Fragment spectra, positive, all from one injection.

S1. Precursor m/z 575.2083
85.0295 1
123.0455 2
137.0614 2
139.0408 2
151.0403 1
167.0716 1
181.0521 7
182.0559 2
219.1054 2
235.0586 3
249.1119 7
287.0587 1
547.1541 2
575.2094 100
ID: Ion formula C27H36NaO12+; adduct and structure open. A better scan would help confirm this. Elutes at 144 s.

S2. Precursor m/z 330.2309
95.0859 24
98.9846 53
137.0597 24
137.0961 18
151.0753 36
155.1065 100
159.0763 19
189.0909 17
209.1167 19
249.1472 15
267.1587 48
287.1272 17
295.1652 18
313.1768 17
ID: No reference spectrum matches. Formula: undetermined. Small ions: 137.0961 C9H13O+, 95.0859 C7H11+. Elutes at 170 s.

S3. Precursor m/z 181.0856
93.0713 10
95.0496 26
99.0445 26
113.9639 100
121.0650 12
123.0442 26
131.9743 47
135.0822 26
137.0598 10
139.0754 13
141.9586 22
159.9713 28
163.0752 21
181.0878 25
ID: Tentative composition C10H13O3+. Much of the strong signal is not assigned to this ion. Elutes at 47 s.

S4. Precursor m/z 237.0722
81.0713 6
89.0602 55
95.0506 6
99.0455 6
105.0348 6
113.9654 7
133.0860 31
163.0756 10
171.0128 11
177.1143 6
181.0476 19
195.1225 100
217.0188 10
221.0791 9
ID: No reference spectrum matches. Formula: undetermined. Small ions: 133.0860 C6H13O3+, 89.0602 C4H9O2+. Possible markers: 133.0860 (polyethylene glycol unit), 89.0602 (polyethylene glycol unit). Elutes at 42 s.

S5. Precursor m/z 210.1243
93.0704 14 C7H9+
95.0505 15
95.0860 15 C7H11+
99.0444 26 C5H7O2+
105.0338 35 C7H5O+
109.0651 17 C7H9O+
123.0807 17
133.1012 17
149.0597 71 C9H9O2+
151.0753 18 C9H11O2+
153.0909 13 C9H13O2+
165.0658 100 C8H9N2O2+
167.0725 17
193.1252 15
ID: Tentative composition C10H16N3O2+. The call may need more than this one scan. (p = 0.64). Elutes at 69 s.

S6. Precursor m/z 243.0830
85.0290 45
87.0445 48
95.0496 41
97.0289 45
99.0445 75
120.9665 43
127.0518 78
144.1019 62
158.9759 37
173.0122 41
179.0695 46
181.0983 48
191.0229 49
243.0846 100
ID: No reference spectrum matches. Formula: undetermined. Small ions: 99.0445 C5H7O2+, 87.0445 C4H7O2+, 85.0290 C4H5O2+. Elutes at 33 s.

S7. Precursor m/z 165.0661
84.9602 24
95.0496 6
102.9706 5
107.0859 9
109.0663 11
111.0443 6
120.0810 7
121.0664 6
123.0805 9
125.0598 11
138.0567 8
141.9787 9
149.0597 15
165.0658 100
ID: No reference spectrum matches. Formula: undetermined. Small ions: 111.0443 C6H7O2+, 95.0496 C6H7O+. Elutes at 66 s.

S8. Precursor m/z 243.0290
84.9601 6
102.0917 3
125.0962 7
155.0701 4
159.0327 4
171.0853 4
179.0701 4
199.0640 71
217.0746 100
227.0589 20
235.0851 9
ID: Likely iron adduct ion: FeC7H13N3O3+. (p = 0.73). Elutes at 60 s.

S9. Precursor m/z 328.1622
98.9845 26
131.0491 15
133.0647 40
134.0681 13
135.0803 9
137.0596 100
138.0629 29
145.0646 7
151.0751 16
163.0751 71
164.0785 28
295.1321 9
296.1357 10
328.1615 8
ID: Ion formula C20H23O4+; adduct and structure open. What was isolated is the M+1 isotope of that ion. (p = 0.91). Elutes at 159 s.

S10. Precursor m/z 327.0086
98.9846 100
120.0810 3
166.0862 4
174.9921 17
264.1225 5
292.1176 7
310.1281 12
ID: Tentative composition C9H19Cl3O4P+. The call may need more than this one scan. Elutes at 37 s.

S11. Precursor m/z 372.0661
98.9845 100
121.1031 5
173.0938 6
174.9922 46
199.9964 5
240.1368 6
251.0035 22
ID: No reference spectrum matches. Ranked ion formulas (unconfirmed): C9H20NNaO11P+, score 0.27. Elutes at 76 s.

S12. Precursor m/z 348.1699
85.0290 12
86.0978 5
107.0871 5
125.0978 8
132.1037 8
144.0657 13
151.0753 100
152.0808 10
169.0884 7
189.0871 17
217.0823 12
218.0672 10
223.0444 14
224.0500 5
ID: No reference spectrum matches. Formula: undetermined. Small ions: 144.0657 C6H10NO3+, 85.0290 C4H5O2+. Elutes at 61 s.

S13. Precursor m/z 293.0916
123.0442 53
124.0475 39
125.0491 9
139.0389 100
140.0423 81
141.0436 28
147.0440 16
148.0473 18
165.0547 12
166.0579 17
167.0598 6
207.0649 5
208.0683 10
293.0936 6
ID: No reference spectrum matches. Ranked ion formulas (unconfirmed): C9H17N4O5S+, score 0.13. Small ions: 139.0389 C7H7O3+, 123.0442 C7H7O2+. Elutes at 105 s.

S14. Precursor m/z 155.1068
81.0705 52 C6H9+
85.0289 27 C4H5O2+
95.0496 74 C6H7O+
95.0859 38 C7H11+
97.0652 100 C6H9O+
99.0444 36 C5H7O2+
109.0651 50 C7H9O+
109.1014 23 C8H13+
111.0444 49 C6H7O2+
111.0808 27 C7H11O+
113.9639 91
131.9742 38
137.0597 27
155.1065 44 precursor
ID: Likely formula C9H14O2 ([M+H]+, ion C9H15O2+). (p = 0.83). Elutes at 48 s.

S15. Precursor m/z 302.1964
81.0706 6 C6H9+
102.0917 100 C5H12NO+
103.0963 5
116.0722 5
123.0442 13 C7H7O2+
123.1169 26 C9H15+
137.0600 7 C8H9O2+
139.0391 7 C7H7O3+
147.0441 7 C9H7O2+
151.0389 37 C8H7O3+
181.0520 5
200.1030 8
215.0605 8
302.1959 74 precursor
ID: Likely CC1(C)CC(OC(=O)CCC(=O)O)CC(C)(C)N1CCO (C15H27NO5, [M+H]+). (p = 0.70). Elutes at 45 s.
Ranked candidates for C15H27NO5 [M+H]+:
- 70% CC1(C)CC(OC(=O)CCC(=O)O)CC(C)(C)N1CCO
- 30% other

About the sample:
Source given for the study: Bike
Mass spectrometer: Q Exactive
Study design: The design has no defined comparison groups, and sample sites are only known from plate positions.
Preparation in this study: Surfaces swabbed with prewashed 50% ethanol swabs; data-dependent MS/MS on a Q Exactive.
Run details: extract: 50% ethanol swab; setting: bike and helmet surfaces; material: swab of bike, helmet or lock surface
Study: Wide MS Course Human Habitat Group 1
